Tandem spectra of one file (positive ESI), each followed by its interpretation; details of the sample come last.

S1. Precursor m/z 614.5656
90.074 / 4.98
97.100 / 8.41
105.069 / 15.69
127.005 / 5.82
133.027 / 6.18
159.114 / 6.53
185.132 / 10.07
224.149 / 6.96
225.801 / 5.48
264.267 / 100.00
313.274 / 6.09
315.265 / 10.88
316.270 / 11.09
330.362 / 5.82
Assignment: Best ion formula, uncertain: C37H76NO5+. Estimated probability 0.56. Retention time: 3757 s.
Peak formulas, by exact mass: 315.265 C22H35O+ | 264.267 C18H34N+ | 224.149 C9H22NO5+ | 185.132 C14H17+ | 105.069 C8H9+ | 97.100 C7H13+

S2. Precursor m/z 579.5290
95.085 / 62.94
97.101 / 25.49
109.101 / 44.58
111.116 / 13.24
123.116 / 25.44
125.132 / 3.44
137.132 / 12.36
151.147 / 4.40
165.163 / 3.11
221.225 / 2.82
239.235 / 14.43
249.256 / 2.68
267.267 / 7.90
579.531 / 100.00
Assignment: Best ion formula, uncertain: C37H71O4+. Retention time: 3758 s.
Peak formulas, by exact mass: 579.531 C37H71O4+ (precursor) | 267.267 C18H35O+ | 249.256 C18H33+ | 239.235 C16H31O+ | 221.225 C16H29+ | 165.163 C12H21+ | 151.147 C11H19+ | 137.132 C10H17+ | 125.132 C9H17+ | 123.116 C9H15+ | 111.116 C8H15+ | 109.101 C8H13+ | 97.101 C7H13+ | 95.085 C7H11+

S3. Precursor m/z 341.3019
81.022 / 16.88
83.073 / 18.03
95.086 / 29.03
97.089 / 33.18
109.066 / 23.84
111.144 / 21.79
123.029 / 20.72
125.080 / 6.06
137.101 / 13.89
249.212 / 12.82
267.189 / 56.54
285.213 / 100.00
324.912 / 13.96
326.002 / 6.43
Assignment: The ion is C21H41O3+. A better scan would help confirm this. Some main peaks are unassigned, so the spectrum may be mixed. Retention time: 3759 s.

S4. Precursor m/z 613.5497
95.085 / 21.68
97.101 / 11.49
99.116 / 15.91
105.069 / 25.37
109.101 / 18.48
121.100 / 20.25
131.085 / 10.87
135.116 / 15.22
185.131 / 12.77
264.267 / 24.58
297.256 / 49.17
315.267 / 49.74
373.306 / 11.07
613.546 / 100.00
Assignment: Tentative formulas, best first: C41H73O3+ (90% of fragment height). If right, neutral C41H72O3, [M+H]+. Assuming C41H73O3+: peaks explained: 373.306 C25H41O2+, 315.267 C22H35O+, 297.256 C22H33+, 185.131 C14H17+, 135.116 C10H15+, 131.085 C10H11+, 121.100 C9H13+, 109.101 C8H13+, 105.069 C8H9+, 99.116 C7H15+, 97.101 C7H13+, 95.085 C7H11+. Retention time: 3760 s.

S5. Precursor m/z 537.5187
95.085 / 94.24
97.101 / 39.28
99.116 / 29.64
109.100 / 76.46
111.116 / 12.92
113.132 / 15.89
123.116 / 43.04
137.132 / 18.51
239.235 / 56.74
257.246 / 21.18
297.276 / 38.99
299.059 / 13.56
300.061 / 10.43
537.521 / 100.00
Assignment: Tentative formulas, best first: C35H69O3+ (72% of fragment height). If right, neutral C35H68O3, [M+H]+. Assuming C35H69O3+: peaks explained: 297.276 C19H37O2+, 257.246 C16H33O2+, 239.235 C16H31O+, 137.132 C10H17+, 123.116 C9H15+, 113.132 C8H17+, 111.116 C8H15+, 109.100 C8H13+, 99.116 C7H15+, 97.101 C7H13+, 95.085 C7H11+. Retention time: 3761 s.

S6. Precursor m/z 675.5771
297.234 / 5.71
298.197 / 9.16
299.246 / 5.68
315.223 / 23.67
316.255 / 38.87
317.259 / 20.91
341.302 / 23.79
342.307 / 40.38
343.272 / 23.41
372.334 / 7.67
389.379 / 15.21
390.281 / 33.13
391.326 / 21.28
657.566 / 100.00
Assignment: Best ion formula, uncertain: C43H77O5+. The selected precursor is its M+2 isotope peak. Retention time: 3762 s.

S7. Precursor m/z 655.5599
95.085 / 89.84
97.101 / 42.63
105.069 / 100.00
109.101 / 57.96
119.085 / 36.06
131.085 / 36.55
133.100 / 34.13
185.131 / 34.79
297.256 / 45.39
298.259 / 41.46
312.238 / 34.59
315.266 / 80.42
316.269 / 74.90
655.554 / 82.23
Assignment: Low-mass fragments fit 133.100 C10H13+, 131.085 C10H11+, 119.085 C9H11+, 109.101 C8H13+, 105.069 C8H9+, 97.101 C7H13+, 95.085 C7H11+. Retention time: 3762 s.

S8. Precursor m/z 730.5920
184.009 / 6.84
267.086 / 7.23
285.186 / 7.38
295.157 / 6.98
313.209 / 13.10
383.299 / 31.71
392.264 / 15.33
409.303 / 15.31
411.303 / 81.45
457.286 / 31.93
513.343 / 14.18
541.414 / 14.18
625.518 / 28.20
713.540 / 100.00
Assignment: Best ion formula, uncertain: C45H80NO6+. A better scan would help confirm this. Some main peaks are unassigned, so the spectrum may be mixed. Retention time: 3767 s.

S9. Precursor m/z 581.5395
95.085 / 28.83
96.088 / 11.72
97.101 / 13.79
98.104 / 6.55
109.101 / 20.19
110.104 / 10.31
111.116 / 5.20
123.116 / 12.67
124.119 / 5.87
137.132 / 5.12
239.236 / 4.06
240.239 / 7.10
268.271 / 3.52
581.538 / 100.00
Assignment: Low-mass fragments fit 137.132 C10H17+, 123.116 C9H15+, 111.116 C8H15+, 109.101 C8H13+, 97.101 C7H13+, 95.085 C7H11+. Retention time: 3769 s.

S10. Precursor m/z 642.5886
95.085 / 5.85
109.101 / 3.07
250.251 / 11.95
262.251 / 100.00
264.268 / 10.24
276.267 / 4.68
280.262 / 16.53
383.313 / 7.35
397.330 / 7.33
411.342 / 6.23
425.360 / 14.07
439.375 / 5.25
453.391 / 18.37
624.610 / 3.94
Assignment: Tentative formulas, best first: C41H76N3O2+ (66% of fragment height). Low-mass fragments fit 95.085 C7H11+. Retention time: 3771 s.

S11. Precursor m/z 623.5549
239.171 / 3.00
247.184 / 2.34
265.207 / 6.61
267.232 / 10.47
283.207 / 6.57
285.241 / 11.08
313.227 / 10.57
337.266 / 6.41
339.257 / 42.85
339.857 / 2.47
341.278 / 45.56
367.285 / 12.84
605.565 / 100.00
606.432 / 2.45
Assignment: The ion is C39H75O5+. A better scan would help confirm this. Some main peaks are unassigned, so the spectrum may be mixed. Retention time: 3774 s.

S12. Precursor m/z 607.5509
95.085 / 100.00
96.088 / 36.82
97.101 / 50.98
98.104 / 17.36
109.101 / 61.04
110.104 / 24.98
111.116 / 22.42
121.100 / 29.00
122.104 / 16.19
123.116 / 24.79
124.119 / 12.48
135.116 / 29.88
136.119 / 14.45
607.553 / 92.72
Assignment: Best ion formula, uncertain: C39H73O4+. Retention time: 3778 s.

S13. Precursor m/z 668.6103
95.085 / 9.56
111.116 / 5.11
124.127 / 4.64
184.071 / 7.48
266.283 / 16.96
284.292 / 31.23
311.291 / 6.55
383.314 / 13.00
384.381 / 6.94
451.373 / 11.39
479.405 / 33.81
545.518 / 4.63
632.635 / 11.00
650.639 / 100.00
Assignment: Best ion formula, uncertain: C41H82NO5+. A better scan would help confirm this. Some main peaks are unassigned, so the spectrum may be mixed. Retention time: 3779 s.

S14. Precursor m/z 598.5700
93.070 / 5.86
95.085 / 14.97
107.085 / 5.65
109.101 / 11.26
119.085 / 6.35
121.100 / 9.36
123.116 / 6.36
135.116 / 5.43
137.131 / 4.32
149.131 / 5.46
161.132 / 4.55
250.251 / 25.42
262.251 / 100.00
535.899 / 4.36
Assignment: Tentative formulas, best first: C37H76NO4+ (76% of fragment height). Low-mass fragments fit 149.131 C11H17+, 135.116 C10H15+, 123.116 C9H15+, 121.100 C9H13+, 119.085 C9H11+, 109.101 C8H13+, 107.085 C8H11+, 95.085 C7H11+, 93.070 C7H9+. Retention time: 3780 s.

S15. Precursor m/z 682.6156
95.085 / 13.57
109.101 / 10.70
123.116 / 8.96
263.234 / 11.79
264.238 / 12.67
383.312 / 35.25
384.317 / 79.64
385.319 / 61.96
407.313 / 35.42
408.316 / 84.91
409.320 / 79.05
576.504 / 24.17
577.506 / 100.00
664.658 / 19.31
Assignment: Low-mass fragments fit 123.116 C9H15+, 109.101 C8H13+, 95.085 C7H11+. Retention time: 3781 s.

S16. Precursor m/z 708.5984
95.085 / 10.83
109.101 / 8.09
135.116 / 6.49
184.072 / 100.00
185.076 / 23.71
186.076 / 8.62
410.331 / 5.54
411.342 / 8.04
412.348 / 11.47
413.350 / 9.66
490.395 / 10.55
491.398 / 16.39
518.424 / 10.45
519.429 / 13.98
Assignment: Low-mass fragments fit 135.116 C10H15+, 109.101 C8H13+, 95.085 C7H11+. Retention time: 3786 s.

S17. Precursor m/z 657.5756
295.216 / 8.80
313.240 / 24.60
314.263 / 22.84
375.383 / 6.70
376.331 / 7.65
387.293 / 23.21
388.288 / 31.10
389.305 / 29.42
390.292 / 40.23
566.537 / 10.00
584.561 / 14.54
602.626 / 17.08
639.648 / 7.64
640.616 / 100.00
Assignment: Best ion formula, uncertain: C43H77O4+. A better scan would help confirm this. Some main peaks are unassigned, so the spectrum may be mixed. Retention time: 3807 s.

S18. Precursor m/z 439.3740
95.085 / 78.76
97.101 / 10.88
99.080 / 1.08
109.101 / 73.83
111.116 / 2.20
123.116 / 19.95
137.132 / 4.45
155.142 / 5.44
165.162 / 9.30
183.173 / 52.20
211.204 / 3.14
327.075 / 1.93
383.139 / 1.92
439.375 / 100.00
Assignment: Best ion formula, uncertain: C27H51O4+. Class: Glycerolipids. Estimated probability 0.80. Retention time: 3816 s.
Peak formulas, by exact mass: 439.375 C27H51O4+ (precursor) | 183.173 C12H23O+ | 165.162 C12H21+ | 155.142 C10H19O+ | 137.132 C10H17+ | 123.116 C9H15+ | 109.101 C8H13+ | 97.101 C7H13+ | 95.085 C7H11+

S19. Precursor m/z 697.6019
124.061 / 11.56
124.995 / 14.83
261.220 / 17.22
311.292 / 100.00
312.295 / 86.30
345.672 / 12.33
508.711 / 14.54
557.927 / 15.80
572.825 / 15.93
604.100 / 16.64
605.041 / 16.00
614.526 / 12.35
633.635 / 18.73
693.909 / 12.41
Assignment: The ion is C41H81N2O6+. This ion alone may not settle the call. Retention time: 3816 s.

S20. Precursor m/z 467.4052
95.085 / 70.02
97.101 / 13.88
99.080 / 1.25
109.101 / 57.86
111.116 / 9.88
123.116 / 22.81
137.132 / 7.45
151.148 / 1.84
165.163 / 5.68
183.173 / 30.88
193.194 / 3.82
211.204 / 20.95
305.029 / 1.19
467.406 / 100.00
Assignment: Best ion formula, uncertain: C29H55O4+. Retention time: 3819 s.
Peak formulas, by exact mass: 467.406 C29H55O4+ (precursor) | 211.204 C14H27O+ | 193.194 C14H25+ | 183.173 C12H23O+ | 165.163 C12H21+ | 137.132 C10H17+ | 123.116 C9H15+ | 111.116 C8H15+ | 109.101 C8H13+ | 97.101 C7H13+ | 95.085 C7H11+

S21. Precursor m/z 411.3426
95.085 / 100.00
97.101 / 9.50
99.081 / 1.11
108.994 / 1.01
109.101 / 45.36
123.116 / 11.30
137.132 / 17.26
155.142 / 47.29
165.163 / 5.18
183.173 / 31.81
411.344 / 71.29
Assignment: Best ion formula, uncertain: C25H47O4+. Retention time: 3822 s.
Peak formulas, by exact mass: 411.344 C25H47O4+ (precursor) | 183.173 C12H23O+ | 165.163 C12H21+ | 155.142 C10H19O+ | 137.132 C10H17+ | 123.116 C9H15+ | 109.101 C8H13+ | 97.101 C7H13+ | 95.085 C7H11+

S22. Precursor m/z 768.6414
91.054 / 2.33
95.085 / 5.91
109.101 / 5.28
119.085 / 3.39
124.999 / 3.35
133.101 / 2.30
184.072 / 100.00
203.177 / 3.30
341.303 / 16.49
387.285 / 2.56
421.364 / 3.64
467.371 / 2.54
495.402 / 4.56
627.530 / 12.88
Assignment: Low-mass fragments fit 109.101 C8H13+, 95.085 C7H11+. Retention time: 3828 s.

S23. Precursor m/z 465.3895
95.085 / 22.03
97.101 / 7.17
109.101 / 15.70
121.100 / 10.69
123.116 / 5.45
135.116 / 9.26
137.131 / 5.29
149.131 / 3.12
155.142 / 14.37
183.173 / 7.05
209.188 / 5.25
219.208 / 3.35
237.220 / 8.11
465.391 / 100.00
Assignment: Best ion formula, uncertain: C29H53O4+. Retention time: 3835 s.
Peak formulas, by exact mass: 465.391 C29H53O4+ (precursor) | 237.220 C16H29O+ | 209.188 C14H25O+ | 183.173 C12H23O+ | 155.142 C10H19O+ | 149.131 C11H17+ | 137.131 C10H17+ | 135.116 C10H15+ | 123.116 C9H15+ | 121.100 C9H13+ | 109.101 C8H13+ | 97.101 C7H13+ | 95.085 C7H11+

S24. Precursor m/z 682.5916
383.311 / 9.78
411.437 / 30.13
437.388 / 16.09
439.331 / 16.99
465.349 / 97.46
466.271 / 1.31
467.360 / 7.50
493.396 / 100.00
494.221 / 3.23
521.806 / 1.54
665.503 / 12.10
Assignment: The ion is C41H80NO6+. A better scan would help confirm this. Some main peaks are unassigned, so the spectrum may be mixed. Retention time: 3837 s.

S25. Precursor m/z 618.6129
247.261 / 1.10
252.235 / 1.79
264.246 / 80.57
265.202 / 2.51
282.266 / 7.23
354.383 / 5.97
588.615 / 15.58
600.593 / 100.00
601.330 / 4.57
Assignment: The ion is C41H80NO2+. A better scan would help confirm this. Retention time: 3841 s.

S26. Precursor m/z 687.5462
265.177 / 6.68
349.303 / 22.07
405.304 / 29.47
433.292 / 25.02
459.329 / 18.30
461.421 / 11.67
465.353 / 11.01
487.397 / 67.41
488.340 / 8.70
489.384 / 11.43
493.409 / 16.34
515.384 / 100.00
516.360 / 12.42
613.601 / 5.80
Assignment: The ion is C41H76NaO6+. This ion alone may not settle the call. Retention time: 3841 s.

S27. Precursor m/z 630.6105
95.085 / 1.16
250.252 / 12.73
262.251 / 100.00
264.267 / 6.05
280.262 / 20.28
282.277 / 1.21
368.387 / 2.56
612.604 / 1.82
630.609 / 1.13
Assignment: A weak lead: Cer 42:2;O2, C42H81NO3, [M+H-H2O]+. Estimated probability 0.65. Retention time: 3844 s.
Peak formulas, by exact mass: 630.609 C42H80NO2+ (precursor) | 280.262 C18H34NO+ | 264.267 C18H34N+ | 262.251 C18H32N+ | 250.252 C17H32N+

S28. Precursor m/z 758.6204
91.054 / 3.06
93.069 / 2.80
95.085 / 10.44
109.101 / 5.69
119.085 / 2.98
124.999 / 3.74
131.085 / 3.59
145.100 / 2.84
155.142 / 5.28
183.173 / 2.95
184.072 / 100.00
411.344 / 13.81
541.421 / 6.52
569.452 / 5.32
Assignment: Low-mass fragments fit 109.101 C8H13+, 95.085 C7H11+. Retention time: 3849 s.

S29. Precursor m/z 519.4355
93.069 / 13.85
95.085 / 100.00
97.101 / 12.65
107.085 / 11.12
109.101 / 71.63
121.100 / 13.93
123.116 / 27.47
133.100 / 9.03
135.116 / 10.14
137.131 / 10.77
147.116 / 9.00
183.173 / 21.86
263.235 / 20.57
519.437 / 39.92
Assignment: Likely formula C33H60O5 ([M+H-H2O]+, ion C33H59O4+). Class: Glycerolipids. Estimated probability 0.88. Retention time: 3856 s.
Peak formulas, by exact mass: 519.437 C33H59O4+ (precursor) | 263.235 C18H31O+ | 183.173 C12H23O+ | 147.116 C11H15+ | 137.131 C10H17+ | 135.116 C10H15+ | 133.100 C10H13+ | 123.116 C9H15+ | 121.100 C9H13+ | 109.101 C8H13+ | 107.085 C8H11+ | 97.101 C7H13+ | 95.085 C7H11+ | 93.069 C7H9+

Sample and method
Source: Mus musculus
Preparation in this study: Modified Folch chloroform-methanol-water extraction; lipid layer in methanol; nanoUPLC HSS T3 column, 90 min gradient; Velos Orbitrap, HCD and CID, positive mode.
Material: lung
Method: LC-MS/MS lipidomics, HSS T3 column, Velos Orbitrap, positive mode
Strain: C57BL/6J
Study: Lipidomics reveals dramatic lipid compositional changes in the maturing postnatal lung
